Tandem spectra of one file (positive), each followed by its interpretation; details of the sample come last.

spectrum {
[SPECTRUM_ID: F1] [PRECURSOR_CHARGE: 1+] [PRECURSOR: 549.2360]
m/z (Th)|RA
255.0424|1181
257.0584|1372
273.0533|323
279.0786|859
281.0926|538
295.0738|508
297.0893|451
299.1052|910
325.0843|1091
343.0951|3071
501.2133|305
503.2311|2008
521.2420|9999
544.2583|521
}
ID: Neutral losses: CO to 521.2420, CH2O2 to 503.2311. RT 4.5 min.

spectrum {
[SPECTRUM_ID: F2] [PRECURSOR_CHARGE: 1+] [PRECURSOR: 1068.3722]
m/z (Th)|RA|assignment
89.0602|4067|C4H9O2+
133.0860|1072|C6H13O3+
149.0234|9999|C8H5O3+
193.0496|7465|C10H9O4+
237.0757|2861|C12H13O5+
281.1018|3320|C14H17O6+
306.3360|355|
325.1297|322|
473.1463|1944|C24H25O10+
517.1713|421|C26H29O11+
709.2078|494|
}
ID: C52H62NO23+; most likely C52H58O23 as [M+NH4]+. No structure assigned. RT 4.6 min.
Structure candidates for C52H58O23 [M+NH4]+, most likely first: Cochphthester G, O=C(OCCOCCO)c1ccccc1C(=O)OCCOCCOC(=O)c1ccccc1C(=O)OCCOCCOC(=O)c1ccccc1C(=O)OCCOCCOC(=O)c1ccccc1C(=O)OCCOCCO (0.10); O=C(OCCO)c1ccccc1C(=O)OCCOCCOC(=O)c1ccccc1C(=O)OCCOCCOC(=O)c1ccccc1C(=O)OCCOCCOC(=O)c1ccccc1C(=O)OCCOCCOCCO (in silico) (0.04); something else (0.86)

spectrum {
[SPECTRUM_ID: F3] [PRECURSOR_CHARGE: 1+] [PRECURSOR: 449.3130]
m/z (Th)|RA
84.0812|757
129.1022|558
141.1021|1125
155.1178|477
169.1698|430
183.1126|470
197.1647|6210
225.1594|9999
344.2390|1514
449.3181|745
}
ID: The ion at 225.1594 would be the monomer if this is a proton-bound dimer. Formula candidates: C24H41N4O4+ (score 0.18, explains 91%). Low-mass fragments fit 84.0812 C5H10N+. RT 4.5 min.

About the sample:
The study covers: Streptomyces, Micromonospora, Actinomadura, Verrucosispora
Mass spectrometer: Q Exactive
Sample metadata: method: Q Exactive, C18, positive mode; time: 7 days; strain: PTE-003; extract: ethyl acetate; material: bacterial culture crude extract; medium: medium A1
Study: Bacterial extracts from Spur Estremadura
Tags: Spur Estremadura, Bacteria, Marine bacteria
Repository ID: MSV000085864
